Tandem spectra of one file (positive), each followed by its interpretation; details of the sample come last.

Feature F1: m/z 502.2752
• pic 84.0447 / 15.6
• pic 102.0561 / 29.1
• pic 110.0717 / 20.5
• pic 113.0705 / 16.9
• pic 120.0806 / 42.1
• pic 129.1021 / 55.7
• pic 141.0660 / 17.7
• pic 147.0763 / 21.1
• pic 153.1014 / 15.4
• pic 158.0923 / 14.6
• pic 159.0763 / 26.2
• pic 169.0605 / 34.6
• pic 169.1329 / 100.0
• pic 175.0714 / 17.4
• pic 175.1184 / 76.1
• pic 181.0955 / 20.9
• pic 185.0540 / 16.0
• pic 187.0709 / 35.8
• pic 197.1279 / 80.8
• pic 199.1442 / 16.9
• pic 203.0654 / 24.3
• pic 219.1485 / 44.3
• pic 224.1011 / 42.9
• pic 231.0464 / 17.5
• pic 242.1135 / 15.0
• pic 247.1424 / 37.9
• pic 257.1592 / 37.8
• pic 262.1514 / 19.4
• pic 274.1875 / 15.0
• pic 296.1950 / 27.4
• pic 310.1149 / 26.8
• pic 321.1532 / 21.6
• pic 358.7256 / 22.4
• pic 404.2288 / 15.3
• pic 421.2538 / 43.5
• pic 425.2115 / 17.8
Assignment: Small ions: 169.0605 C7H9N2O3+, 159.0763 C6H11N2O3+, 158.0923 C6H12N3O2+, 147.0763 C5H11N2O3+, 141.0660 C6H9N2O2+, 113.0705 C5H9N2O+, 84.0447 C4H6NO+. Often a marker: 84.0447 (glutamate or glutamine fragment); isomers are possible. Eluted at 4.8 min.

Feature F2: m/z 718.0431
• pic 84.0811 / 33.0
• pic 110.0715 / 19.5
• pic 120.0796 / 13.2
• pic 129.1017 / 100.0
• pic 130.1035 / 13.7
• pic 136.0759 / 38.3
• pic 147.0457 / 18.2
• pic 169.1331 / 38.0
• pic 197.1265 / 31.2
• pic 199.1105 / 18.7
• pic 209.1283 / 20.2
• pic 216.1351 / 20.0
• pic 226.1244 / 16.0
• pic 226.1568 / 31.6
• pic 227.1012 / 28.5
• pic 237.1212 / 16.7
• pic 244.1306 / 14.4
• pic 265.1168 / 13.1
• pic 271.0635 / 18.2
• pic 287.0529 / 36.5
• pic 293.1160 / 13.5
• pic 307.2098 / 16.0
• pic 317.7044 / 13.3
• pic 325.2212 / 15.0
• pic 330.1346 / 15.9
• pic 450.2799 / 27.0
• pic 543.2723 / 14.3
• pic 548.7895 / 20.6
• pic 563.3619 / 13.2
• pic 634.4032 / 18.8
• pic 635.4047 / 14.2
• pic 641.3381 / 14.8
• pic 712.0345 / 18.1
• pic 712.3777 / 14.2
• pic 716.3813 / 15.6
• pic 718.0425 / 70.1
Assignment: Small ions: 136.0759 C8H10NO+, 84.0811 C5H10N+. Often a marker: 136.0759 (tyrosine immonium), 84.0811 (lysine or pipecolate immonium); isomers are possible. Eluted at 4.8 min.

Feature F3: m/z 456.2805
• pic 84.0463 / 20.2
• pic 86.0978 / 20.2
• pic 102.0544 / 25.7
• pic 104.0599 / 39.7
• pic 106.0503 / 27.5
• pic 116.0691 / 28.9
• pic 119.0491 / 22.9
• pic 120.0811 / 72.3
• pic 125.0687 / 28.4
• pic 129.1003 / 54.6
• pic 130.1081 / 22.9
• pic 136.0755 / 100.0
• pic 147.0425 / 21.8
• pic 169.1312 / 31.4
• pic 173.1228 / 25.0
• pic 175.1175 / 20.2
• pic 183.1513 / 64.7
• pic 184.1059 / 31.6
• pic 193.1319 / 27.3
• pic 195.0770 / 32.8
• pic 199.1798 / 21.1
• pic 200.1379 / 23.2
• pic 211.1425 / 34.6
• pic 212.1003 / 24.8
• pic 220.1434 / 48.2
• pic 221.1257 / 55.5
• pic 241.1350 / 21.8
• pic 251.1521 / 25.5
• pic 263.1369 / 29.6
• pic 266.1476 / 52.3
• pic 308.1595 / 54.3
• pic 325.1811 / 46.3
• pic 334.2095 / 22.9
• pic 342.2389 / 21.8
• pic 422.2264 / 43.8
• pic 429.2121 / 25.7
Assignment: C21H38N5O6+; most likely C21H37N5O6 as [M+H]+. No structure assigned. A better scan would help confirm this. Confidence 0.91. Eluted at 4.9 min.
Possible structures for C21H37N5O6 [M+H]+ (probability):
  0.06 CC(C)CC(NC(=O)C(CC(C)C)NC(=O)C1CCCN1C(=O)C(N)CC(N)=O)C(=O)O (in silico)
  0.04 CCC(C)C(NC(=O)C(CC(C)C)NC(=O)C1CCCN1C(=O)C(N)CC(N)=O)C(=O)O (in silico)
  0.03 CCC(C)C(NC(=O)C1CCCN1C(=O)C(N)CC(N)=O)C(=O)NC(CC(C)C)C(=O)O (in silico)
  0.87 something else
Peak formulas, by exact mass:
  342.2389: C17H32N3O4+
  334.2095: C13H28N5O5+
  308.1595: C15H22N3O4+
  251.1521: C14H21NO3+•
  220.1434: C12H18N3O+
  211.1425: C9H17N5O+•
  199.1798: C11H23N2O+
  195.0770: C9H11N2O3+
  147.0425: C7H5N3O+•
  136.0755: C8H10NO+
  119.0491: C8H7O+
  106.0503: C3H8NO3+
  102.0544: C4H8NO2+

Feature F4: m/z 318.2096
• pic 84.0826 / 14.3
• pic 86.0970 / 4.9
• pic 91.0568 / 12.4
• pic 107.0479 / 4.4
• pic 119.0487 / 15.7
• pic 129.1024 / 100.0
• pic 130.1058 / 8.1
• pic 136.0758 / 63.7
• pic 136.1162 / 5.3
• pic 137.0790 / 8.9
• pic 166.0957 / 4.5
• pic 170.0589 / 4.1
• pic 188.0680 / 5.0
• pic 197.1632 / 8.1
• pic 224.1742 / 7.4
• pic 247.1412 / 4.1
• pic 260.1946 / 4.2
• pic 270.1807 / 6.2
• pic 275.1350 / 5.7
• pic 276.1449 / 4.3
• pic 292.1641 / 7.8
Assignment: No annotation. Eluted at 4.9 min.

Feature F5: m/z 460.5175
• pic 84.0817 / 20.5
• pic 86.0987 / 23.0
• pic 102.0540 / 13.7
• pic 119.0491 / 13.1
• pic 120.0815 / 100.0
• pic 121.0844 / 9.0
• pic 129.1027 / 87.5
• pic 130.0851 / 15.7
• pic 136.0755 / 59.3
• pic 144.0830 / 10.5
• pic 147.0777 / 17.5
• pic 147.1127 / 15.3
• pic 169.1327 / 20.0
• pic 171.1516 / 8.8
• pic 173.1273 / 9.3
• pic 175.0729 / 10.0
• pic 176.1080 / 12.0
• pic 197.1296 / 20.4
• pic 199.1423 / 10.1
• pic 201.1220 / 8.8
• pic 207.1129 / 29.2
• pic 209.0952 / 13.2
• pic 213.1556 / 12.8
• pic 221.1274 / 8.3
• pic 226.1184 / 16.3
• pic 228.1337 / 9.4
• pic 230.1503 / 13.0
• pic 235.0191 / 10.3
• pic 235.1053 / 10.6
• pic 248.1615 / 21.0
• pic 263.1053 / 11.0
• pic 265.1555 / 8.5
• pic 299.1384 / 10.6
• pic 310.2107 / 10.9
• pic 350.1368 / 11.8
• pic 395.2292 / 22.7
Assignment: Small ions: 147.1127 C6H15N2O2+. Eluted at 4.9 min.

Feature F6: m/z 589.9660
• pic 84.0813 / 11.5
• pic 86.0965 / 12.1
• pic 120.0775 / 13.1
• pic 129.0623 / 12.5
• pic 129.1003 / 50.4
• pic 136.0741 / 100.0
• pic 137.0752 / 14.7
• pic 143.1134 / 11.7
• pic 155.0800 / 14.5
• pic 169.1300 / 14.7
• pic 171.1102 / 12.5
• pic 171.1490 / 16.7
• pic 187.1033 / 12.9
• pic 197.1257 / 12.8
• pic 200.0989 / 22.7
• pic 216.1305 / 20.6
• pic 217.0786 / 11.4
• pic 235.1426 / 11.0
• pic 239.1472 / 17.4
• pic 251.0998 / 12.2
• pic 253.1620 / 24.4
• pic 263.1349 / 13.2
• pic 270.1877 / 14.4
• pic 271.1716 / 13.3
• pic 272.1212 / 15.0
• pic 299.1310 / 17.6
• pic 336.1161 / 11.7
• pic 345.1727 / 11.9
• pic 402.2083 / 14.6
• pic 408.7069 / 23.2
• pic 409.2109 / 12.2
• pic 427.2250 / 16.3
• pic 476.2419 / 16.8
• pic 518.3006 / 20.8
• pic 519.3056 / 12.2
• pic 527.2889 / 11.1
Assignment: Small ions: 86.0965 C5H12N+, 84.0813 C5H10N+. Eluted at 4.9 min.

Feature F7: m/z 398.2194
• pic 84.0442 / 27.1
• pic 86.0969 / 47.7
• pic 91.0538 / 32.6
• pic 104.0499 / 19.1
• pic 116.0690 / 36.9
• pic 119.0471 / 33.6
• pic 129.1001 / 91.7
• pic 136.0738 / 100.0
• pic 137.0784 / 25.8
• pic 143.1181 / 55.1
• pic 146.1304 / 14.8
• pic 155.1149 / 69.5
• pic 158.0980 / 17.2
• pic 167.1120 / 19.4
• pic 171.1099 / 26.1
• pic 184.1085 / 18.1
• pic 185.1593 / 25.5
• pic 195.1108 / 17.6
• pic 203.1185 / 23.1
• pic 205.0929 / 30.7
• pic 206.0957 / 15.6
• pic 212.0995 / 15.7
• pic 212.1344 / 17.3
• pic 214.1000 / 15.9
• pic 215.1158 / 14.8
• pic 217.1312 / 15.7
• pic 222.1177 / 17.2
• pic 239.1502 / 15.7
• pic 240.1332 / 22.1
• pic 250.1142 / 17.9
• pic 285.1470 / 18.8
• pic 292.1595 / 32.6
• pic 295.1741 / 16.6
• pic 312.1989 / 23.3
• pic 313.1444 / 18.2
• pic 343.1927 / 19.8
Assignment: Small ions: 143.1181 C7H15N2O+, 104.0499 C7H6N+, 91.0538 C7H7+, 86.0969 C5H12N+, 84.0442 C4H6NO+. Often a marker: 91.0538 (benzyl or tropylium), 86.0969 (leucine or isoleucine immonium), 84.0442 (glutamate or glutamine fragment); isomers are possible. Eluted at 4.9 min.

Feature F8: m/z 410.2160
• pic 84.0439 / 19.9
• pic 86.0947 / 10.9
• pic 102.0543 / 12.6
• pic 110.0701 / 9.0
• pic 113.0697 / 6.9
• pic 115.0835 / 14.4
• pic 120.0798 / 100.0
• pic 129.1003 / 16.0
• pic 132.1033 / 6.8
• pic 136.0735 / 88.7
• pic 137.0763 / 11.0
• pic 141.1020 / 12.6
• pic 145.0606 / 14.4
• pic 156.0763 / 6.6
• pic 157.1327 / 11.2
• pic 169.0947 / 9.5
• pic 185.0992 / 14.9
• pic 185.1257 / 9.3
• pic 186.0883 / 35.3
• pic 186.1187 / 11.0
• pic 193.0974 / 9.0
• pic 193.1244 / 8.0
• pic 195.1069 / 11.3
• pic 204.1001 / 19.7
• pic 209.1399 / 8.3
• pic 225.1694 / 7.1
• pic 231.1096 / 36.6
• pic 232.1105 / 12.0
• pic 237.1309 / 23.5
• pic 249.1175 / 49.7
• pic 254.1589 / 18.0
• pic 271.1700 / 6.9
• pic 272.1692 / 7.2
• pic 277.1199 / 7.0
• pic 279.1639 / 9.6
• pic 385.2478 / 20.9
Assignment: Small ions: 156.0763 C6H10N3O2+, 145.0606 C5H9N2O3+, 102.0543 C4H8NO2+, 84.0439 C4H6NO+. Often a marker: 84.0439 (glutamate or glutamine fragment); isomers are possible. Eluted at 4.9 min.

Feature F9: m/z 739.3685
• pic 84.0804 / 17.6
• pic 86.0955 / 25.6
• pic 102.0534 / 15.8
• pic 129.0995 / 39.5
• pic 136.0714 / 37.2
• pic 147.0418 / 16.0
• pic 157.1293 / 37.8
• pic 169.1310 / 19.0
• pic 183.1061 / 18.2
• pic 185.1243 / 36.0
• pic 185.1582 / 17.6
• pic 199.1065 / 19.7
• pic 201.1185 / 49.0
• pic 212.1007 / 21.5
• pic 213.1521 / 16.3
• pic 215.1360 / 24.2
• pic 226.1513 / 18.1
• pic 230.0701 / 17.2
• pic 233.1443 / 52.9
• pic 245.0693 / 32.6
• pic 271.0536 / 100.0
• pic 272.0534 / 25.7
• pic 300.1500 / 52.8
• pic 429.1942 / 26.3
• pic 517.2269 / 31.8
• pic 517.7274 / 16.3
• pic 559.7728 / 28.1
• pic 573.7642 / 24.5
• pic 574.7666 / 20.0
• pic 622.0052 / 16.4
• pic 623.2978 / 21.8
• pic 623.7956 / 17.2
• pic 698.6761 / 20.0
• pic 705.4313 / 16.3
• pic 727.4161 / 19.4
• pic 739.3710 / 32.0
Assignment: Small ions: 86.0955 C5H12N+, 84.0804 C5H10N+. Often a marker: 86.0955 (leucine or isoleucine immonium), 84.0804 (lysine or pipecolate immonium); isomers are possible. Eluted at 5.0 min.

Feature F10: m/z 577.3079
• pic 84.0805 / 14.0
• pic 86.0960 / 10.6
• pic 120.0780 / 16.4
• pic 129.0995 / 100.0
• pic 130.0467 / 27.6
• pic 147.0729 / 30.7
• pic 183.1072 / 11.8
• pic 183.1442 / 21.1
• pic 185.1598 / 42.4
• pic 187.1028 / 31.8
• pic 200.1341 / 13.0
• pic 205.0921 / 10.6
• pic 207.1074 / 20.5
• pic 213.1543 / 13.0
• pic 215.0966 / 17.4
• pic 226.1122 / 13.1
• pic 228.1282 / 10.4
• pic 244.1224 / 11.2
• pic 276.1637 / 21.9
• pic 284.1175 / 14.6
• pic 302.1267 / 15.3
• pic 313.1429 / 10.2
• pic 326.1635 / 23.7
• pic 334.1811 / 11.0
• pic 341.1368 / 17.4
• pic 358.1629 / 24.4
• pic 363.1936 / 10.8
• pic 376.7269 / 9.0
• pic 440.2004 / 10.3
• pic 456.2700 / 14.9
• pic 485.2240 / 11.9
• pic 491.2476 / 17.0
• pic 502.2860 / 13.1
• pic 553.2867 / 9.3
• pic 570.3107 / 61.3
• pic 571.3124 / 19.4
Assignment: Small ions: 86.0960 C5H12N+, 84.0805 C5H10N+. Eluted at 5.0 min.

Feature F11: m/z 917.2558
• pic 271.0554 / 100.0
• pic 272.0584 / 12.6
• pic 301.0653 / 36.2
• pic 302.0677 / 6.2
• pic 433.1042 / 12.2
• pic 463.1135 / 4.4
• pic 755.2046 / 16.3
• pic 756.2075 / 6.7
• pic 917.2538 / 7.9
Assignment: Ion formula probably C39H49O25+. Confidence 0.60. Eluted at 5.1 min.
Peak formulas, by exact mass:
  917.2538: C39H49O25+ precursor
  755.2046: C33H39O20+

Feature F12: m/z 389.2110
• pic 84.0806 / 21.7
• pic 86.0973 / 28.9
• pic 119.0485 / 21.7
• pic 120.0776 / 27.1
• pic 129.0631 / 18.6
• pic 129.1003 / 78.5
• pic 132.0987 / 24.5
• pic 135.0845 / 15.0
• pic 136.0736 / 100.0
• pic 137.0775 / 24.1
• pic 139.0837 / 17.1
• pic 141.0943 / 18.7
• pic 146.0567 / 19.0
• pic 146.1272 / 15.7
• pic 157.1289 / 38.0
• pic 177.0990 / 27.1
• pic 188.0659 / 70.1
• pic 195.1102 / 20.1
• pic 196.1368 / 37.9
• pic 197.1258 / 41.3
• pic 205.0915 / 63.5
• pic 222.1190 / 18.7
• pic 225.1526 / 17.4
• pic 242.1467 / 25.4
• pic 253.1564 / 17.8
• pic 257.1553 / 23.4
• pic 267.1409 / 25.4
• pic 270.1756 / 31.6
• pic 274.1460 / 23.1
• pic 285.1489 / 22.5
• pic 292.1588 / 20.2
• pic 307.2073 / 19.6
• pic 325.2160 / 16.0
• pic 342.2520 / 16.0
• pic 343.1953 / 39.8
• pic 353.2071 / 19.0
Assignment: Small ions: 84.0806 C5H10N+. Often a marker: 84.0806 (lysine or pipecolate immonium); isomers are possible. Eluted at 5.1 min.

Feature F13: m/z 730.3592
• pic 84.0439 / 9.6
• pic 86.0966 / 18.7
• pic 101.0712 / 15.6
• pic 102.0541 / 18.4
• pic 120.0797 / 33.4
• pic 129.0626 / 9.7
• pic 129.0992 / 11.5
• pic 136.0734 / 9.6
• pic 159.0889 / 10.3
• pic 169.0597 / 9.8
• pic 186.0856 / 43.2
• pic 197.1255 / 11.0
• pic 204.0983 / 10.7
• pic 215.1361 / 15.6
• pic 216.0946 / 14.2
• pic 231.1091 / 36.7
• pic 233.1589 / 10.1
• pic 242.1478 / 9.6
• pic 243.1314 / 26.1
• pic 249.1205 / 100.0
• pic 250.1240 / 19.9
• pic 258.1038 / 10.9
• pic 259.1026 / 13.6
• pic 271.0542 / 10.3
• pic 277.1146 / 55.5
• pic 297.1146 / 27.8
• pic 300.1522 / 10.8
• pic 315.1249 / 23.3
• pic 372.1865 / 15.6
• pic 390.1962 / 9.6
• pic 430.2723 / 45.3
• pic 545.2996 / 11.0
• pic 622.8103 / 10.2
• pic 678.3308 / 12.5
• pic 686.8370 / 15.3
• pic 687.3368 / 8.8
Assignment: Small ions: 102.0541 C4H8NO2+, 101.0712 C4H9N2O+, 86.0966 C5H12N+, 84.0439 C4H6NO+. Often a marker: 86.0966 (leucine or isoleucine immonium); isomers are possible. Eluted at 5.1 min.

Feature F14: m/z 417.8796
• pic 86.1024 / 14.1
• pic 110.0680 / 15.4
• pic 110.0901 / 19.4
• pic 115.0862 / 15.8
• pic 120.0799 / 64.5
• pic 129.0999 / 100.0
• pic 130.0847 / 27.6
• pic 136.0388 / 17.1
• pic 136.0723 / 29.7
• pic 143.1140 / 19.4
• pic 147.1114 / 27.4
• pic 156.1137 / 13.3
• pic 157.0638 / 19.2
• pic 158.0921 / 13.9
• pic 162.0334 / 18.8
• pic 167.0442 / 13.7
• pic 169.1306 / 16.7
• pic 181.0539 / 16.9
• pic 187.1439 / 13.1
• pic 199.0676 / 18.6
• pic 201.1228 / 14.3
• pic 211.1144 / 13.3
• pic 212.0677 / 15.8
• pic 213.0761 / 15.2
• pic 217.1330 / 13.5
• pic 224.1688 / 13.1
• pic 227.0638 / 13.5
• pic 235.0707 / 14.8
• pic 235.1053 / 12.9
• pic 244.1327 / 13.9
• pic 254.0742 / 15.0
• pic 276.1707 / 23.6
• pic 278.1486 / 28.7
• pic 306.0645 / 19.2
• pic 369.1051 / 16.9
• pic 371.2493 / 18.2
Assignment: Small ions: 158.0921 C6H12N3O2+, 115.0862 C5H11N2O+. Eluted at 5.1 min.

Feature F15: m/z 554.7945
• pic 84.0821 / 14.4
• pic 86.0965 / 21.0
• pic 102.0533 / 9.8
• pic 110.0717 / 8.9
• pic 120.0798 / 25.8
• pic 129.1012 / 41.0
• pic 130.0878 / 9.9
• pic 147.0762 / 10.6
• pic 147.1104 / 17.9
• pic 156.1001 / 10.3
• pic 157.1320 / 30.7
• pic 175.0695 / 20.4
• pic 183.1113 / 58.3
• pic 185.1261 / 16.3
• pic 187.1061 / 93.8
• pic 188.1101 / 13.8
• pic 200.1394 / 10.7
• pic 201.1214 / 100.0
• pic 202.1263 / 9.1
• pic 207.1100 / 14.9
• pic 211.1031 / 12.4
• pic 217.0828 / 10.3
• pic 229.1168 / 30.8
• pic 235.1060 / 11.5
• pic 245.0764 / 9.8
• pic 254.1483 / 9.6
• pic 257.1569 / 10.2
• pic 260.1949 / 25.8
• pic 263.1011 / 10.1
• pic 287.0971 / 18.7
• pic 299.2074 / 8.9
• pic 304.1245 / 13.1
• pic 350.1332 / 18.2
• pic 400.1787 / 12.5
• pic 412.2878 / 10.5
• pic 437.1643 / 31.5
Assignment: Small ions: 147.0762 C5H11N2O3+, 86.0965 C5H12N+. Often a marker: 86.0965 (leucine or isoleucine immonium); isomers are possible. Eluted at 5.1 min.

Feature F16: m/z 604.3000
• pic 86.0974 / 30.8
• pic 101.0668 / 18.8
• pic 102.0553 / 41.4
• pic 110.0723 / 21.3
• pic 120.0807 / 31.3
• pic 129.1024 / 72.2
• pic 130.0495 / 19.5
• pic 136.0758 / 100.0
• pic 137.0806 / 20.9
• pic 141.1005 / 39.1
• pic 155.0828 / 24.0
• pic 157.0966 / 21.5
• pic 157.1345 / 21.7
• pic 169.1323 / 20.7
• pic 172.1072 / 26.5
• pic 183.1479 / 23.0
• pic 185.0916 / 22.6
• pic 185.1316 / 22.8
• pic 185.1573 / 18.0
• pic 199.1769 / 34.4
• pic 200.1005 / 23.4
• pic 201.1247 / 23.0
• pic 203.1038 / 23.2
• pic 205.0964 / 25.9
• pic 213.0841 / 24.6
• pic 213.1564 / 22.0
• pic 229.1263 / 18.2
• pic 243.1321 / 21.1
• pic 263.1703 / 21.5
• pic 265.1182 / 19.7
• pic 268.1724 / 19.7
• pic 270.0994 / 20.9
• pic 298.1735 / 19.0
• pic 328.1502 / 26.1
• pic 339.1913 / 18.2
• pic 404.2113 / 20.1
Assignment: Small ions: 172.1072 C7H14N3O2+, 136.0758 C8H10NO+, 130.0495 C5H8NO3+, 102.0553 C4H8NO2+. Often a marker: 136.0758 (tyrosine immonium); isomers are possible. Eluted at 5.1 min.

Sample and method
Source: Solanum tuberosum
Instrument: maXis Impact
Sample: treatment: Baked; strain: All Red; flesh color: Red; method: C18 reversed-phase, positive polarity, maXis Impact; material: potato tuber
Study: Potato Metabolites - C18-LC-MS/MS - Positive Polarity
Tags: Potato metabolites
